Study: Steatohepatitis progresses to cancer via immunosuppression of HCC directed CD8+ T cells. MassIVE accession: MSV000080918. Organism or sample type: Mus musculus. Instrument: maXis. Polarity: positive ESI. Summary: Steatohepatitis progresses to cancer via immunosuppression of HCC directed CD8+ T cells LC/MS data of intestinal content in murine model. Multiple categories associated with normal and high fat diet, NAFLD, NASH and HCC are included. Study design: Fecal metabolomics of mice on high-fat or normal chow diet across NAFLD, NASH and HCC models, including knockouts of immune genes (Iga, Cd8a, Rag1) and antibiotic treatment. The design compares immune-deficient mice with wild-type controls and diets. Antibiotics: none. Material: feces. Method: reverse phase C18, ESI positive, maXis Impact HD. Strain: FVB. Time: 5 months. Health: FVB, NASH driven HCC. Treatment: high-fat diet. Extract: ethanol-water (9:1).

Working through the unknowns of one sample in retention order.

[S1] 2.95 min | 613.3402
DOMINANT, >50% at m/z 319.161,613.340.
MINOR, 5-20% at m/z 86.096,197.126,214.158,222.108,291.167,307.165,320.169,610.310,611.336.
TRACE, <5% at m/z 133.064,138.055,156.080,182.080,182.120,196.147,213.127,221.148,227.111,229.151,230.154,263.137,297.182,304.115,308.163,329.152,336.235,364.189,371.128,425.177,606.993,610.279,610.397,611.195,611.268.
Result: Ion formula probably C26H54NaO14+. This ion alone may not settle the call.

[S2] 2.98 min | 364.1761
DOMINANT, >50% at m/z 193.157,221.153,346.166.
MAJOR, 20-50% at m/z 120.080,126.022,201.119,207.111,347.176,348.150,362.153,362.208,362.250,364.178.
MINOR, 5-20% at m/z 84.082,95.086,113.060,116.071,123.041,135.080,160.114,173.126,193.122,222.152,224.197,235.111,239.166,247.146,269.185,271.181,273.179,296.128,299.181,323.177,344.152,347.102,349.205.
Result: Losses from the precursor: H2O to 346.166. Low-mass fragments fit 116.071 C5H10NO2+, 113.060 C6H9O2+, 95.086 C7H11+. No confident formula. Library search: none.

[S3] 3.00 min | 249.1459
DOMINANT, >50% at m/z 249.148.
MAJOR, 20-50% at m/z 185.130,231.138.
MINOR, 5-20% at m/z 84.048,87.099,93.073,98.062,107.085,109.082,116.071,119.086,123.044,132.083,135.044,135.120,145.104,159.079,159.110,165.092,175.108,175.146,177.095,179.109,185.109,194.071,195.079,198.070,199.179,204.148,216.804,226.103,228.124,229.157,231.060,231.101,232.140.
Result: Ion formula probably C15H21O3+. This scan alone may not settle the call.

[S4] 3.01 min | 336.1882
DOMINANT, >50% at m/z 86.097 [C5H12N+],120.080 [C8H10N+],136.076 [C8H10NO+],143.117 [C7H15N2O+],208.057 [C10H10NO4+],272.170.
MAJOR, 20-50% at m/z 84.082 [C5H10N+],97.065 [C6H9O+],116.072,119.050 [C8H7O+],132.100 [C6H14NO2+],166.083 [C4H12N3O4+],171.110,177.103 [C10H13N2O+],205.098 [C11H13N2O2+],302.172,334.170,334.220,336.186.
MINOR, 5-20% at m/z 126.092,129.103 [C6H13N2O+],161.046,175.121 [C11H15N2+],183.080 [C13H11O+],185.156,194.102,237.094,246.171,261.170,273.167,288.119,291.193,300.109,321.111,326.110,334.661.
Result: Ion C17H26N3O4+, likely [M+H]+ of C17H25N3O4; structure open. This scan alone may not settle the call. (p = 0.86)

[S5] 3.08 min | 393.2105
DOMINANT, >50% at m/z 86.096 [C5H12N+],120.079 [C8H10N+],129.100,130.053,155.116 [C8H15N2O+],162.025,183.113 [C9H15N2O2+],200.139 [C9H18N3O2+],228.129,229.143,255.074,293.210,299.167 [C13H23N4O4+ loss of C6H6O],343.154,358.172 [C19H24N3O4+ loss of H2O + NH3],373.167,375.193,376.189,386.787,391.191,391.248.
MAJOR, 20-50% at m/z 116.074,144.082 [C10H10N+],150.058,167.068,167.085 [C13H11+],182.083,223.118 [C10H15N4O2+],227.139 [C11H19N2O3+],233.113 [C9H17N2O5+],235.163 [C10H23N2O4+],263.138 [C14H19N2O3+],315.161,335.189,359.154,379.230.
Result: Ion formula probably C19H29N4O5+. This scan alone may not settle the call. (p = 0.74)

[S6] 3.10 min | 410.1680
DOMINANT, >50% at m/z 410.167 [C20H25N3NaO5+ (precursor)].
MINOR, 5-20% at m/z 84.082 [C5H10N+],86.096 [C5H12N+],120.080 [C8H10N+],136.076 [C8H10NO+],166.079,195.148,202.086 [C12H12NO2+],202.128,229.158 [C16H21O+],242.151,249.161,287.097 [C13H16N2NaO4+],303.160 [C18H23O4+],313.114,325.159,326.154,367.068,408.170,408.224.
TRACE, <5% at m/z 79.054 [C6H7+],150.061,180.100,181.100 [C14H13+],185.076,203.085 [C16H11+],213.118,222.079,248.123,267.118 [C12H20NaO5+],268.095,277.153,300.192,339.214,373.232,392.210.
Result: Ion C20H25N3NaO5+, likely [M+Na]+ of C20H25N3O5; structure open. This ion alone may not settle the call. (p = 0.80)

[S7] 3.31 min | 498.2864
DOMINANT, >50% at m/z 126.021 [C2H8NO3S+],462.267 [C26H40NO4S+ loss of 2 H2O].
MAJOR, 20-50% at m/z 208.063 [C7H14NO4S+],337.252,463.272,466.260 [C25H40NO5S+ loss of CH4O],480.277 [C26H42NO5S+ loss of H2O].
MINOR, 5-20% at m/z 116.070 [C5H10NO2+],133.099 [C10H13+],157.103 [C9H17S+],161.062 [C7H13O2S+],161.127,169.101 [C13H13+],173.093,183.114 [C14H15+],199.148 [C15H19+],209.131 [C16H17+],213.163 [C16H21+],215.179 [C16H23+],227.139,243.173 [C17H23O+],263.184,288.130,295.243,305.215,314.219,323.235 [C23H31O+],352.150,368.191,448.255,460.263,464.265,478.267,481.282,484.272 [C25H42NO6S+ loss of CH2],496.261.
Result: [M+H-H2O]+ of C26H45NO7S; probably Taurocholic acid, CC(CCC(=O)NCCS(=O)(=O)O)C1CCC2C3C(O)CC4CC(O)CCC4(C)C3CC(O)C12C or a near isomer. (p = 0.81).
Chance of each structure: Taurocholic acid, CC(CCC(=O)NCCS(=O)(=O)O)C1CCC2C3C(O)CC4CC(O)CCC4(C)C3CC(O)C12C as [M+H-H2O]+ 46%; CC(CCC(=O)NCCS(=O)(=O)O)C1CCC2C3=CCC4CC(O)CCC4(C)C3CC(O)C21C as [M+H]+ (in silico) 3%; something else 51%

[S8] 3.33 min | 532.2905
DOMINANT, >50% at m/z 126.021 [C2H8NO3S+],460.250 [C26H38NO4S+ loss of H8O4],478.257,496.278.
MAJOR, 20-50% at m/z 208.061 [C10H10NO4+],335.235,353.244 [C24H33O2+],514.276 [C26H44NO7S+ loss of H2O],530.266,532.296 [C26H46NO8S+ (precursor)].
MINOR, 5-20% at m/z 141.067,143.084 [C11H11+],147.115 [C11H15+],148.005 [C4H6NO3S+],183.111,197.180,199.146 [C15H19+],201.119,209.065,211.145,241.161 [C14H25OS+],253.160,276.124,303.165,336.244,354.237,416.215,461.255,462.256,476.244,479.267 [C23H43O8S+ loss of C3H3N],480.253,494.252,499.303,512.275,513.274.
Result: Ion formula probably C26H46NO8S+. (p = 0.61).
Chance of each structure for C26H45NO8S [M+H]+: CCC12CCC(O)CC1C(O)C(O)C1C3CCC(C(C)CCC(=O)NCCS(=O)(=O)O)C3C(O)CC12 21%; CC(CCC(=O)NCCS(=O)(=O)O)C1CCC2(O)C3C(O)CC4CC(O)CC(O)C4(C)C3CCC12C 12%; CC(CCC(=O)NCCS(=O)(=O)O)C1CCC2C3C(O)CC4C(O)C(O)CCC4(C)C3CC(O)C12C 6%; CC(CC(O)C(=O)NCCS(=O)(=O)O)C1CC(O)C2C3C(O)CC4CC(O)CCC4(C)C3CCC12C 5%; something else 56%

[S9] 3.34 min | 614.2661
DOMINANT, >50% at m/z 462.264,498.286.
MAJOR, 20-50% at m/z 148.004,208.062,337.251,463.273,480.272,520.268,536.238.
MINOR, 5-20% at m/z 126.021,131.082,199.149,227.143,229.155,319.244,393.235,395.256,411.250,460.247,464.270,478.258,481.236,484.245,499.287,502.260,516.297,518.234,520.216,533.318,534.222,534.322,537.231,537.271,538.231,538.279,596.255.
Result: Ion formula probably C36H40NO8+. This ion alone may not settle the call.

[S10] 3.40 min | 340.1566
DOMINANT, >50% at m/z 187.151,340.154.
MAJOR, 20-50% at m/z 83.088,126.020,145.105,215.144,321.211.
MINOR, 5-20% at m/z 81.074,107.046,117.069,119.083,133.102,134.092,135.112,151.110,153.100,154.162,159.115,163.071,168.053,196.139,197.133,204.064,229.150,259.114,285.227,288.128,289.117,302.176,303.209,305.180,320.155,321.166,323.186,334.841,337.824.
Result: Ion formula probably C17H26NO4S+.

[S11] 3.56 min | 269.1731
DOMINANT, >50% at m/z 221.155 [C14H21O2+ loss of CH4O2],233.153 [C15H21O2+ loss of 2 H2O],269.173 [C15H25O4+ (precursor)].
MAJOR, 20-50% at m/z 187.148 [C14H19+ loss of CH6O4],203.139,251.164 [C15H23O3+ loss of H2O].
MINOR, 5-20% at m/z 81.069 [C6H9+],93.065,95.088,96.088,107.083 [C8H11+],117.069 [C9H9+],121.105,127.071,141.128,145.102,147.085,159.118,162.020,173.131 [C13H17+ loss of C2H8O4],175.146 [C13H19+ loss of C2H6O4],185.134,196.072,204.137,205.154,209.070,209.154 [C13H21O2+ loss of C2H4O2],212.075,215.016,219.094,222.150,227.147,234.156,253.223,267.118,267.198.
Result: Ion C15H25O4+, likely [M+H]+ of C15H24O4; structure open. (p = 0.79)

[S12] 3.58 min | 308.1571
DOMINANT, >50% at m/z 168.138 [C10H18NO+],196.133 [C11H18NO2+].
MAJOR, 20-50% at m/z 262.152 [C14H20N3O2+ loss of CH2O2],308.158 [C15H22N3O4+ (precursor)].
MINOR, 5-20% at m/z 83.085 [C6H11+],89.046,93.070 [C7H9+],95.086 [C7H11+],97.066,119.076,131.086 [C10H11+],137.022 [C7H5O3+],140.014,146.104,158.106,159.118 [C12H15+],164.071 [C9H10NO2+],165.134,167.113,191.124,194.117 [C11H16NO2+],205.141,213.141,229.119,231.167,247.129,247.180,248.165,263.160,275.147,282.051,289.144,291.186,293.215.
TRACE, <5% at m/z 121.064 [C8H9O+],147.081 [C10H11O+].
Result: Ion formula probably C15H22N3O4+. This scan alone may not settle the call. (p = 0.73).
Chance of each structure for C15H21N3O4 [M+H]+: O=C(O)c1cn(CC2CCC3CNC(C(=O)O)CC3C2)cn1 30%; O=C(O)c1cncn1CC1CCC2CNC(C(=O)O)CC2C1 7%; something else 63%

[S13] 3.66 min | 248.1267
DOMINANT, >50% at m/z 248.128 [C14H18NO3+ (precursor)].
MAJOR, 20-50% at m/z 116.070 [C5H10NO2+].
MINOR, 5-20% at m/z 117.079,202.120 [C13H16NO+ loss of CH2O2],233.095,242.817.
TRACE, <5% at m/z 82.064 [C5H8N+],104.052,106.073,107.089,114.055 [C5H8NO2+],117.056,133.062,135.118,142.016,143.083 [C11H11+],148.024,150.096,153.078,160.119,165.041,166.089,174.100,191.070 [C11H11O3+ loss of C3H7N],213.130,219.120,226.123,229.098,229.149,230.076,245.080.
Result: Ion formula probably C14H18NO3+. (p = 0.61)

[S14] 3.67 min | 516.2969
DOMINANT, >50% at m/z 337.249 [C24H33O+],462.268 [C26H40NO4S+ loss of 3 H2O],480.275 [C26H42NO5S+ loss of 2 H2O].
MAJOR, 20-50% at m/z 126.021 [C2H8NO3S+],213.162 [C16H21+],353.247,478.257,498.287 [C26H44NO6S+ loss of H2O],514.285.
MINOR, 5-20% at m/z 86.096 [C5H12N+],90.058,121.066 [C5H13OS+],130.049 [C5H8NO3+],151.074 [C9H11O2+],171.117 [C13H15+],177.127 [C12H17O+],201.121,208.061,211.105,211.151 [C13H23S+],213.119,222.083,229.159,241.156 [C17H21O+],303.164 [C15H27O4S+],319.238 [C24H31+],460.240,463.272,479.268,481.240,481.285,482.274,495.295,496.261,513.221,514.247.
Result: [M+H]+ of C26H45NO7S; a weak lead is Taurocholic acid, CC(CCC(=O)NCCS(=O)(=O)O)C1CCC2C3C(O)CC4CC(O)CCC4(C)C3CC(O)C12C or something close to it. Class: Steroids and steroid derivatives. (p = 0.55).
Chance of each structure for C26H45NO7S [M+H]+: taurohyocholic acid, CC(CCC(=O)NCCS(=O)(=O)O)C1CCC2C3C(O)C(O)C4CC(O)CCC4(C)C3CCC12C 8%; CC(CCC(=O)NCCS(=O)(=O)O)C1CCC2C3(O)CCC4CC(O)CCC4(C)C3CC(O)C12C 7%; Taurocholic acid, CC(CCC(=O)NCCS(=O)(=O)O)C1CCC2C3C(O)CC4CC(O)CCC4(C)C3CC(O)C12C 5%; something else 80%

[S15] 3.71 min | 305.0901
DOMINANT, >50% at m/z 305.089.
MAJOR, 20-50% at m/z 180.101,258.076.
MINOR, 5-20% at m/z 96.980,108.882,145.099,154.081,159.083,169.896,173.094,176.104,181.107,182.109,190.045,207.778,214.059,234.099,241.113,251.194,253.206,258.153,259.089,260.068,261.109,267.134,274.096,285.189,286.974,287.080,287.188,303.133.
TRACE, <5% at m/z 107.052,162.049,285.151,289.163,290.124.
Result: Losses from the precursor: H2O to 287.080, CH3NO to 260.068. Ranked ion formulas (unconfirmed): C11H18N2O6P+ (score 0.11, explains 47%). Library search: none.

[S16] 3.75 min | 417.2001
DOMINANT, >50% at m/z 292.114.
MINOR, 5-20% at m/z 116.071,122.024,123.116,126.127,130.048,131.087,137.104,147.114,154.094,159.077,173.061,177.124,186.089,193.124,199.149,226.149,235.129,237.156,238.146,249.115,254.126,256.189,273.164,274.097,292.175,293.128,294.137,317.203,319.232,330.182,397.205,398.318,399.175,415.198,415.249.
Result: Low-mass fragments fit 126.127 C8H16N+, 116.071 C5H10NO2+. No confident formula. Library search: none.
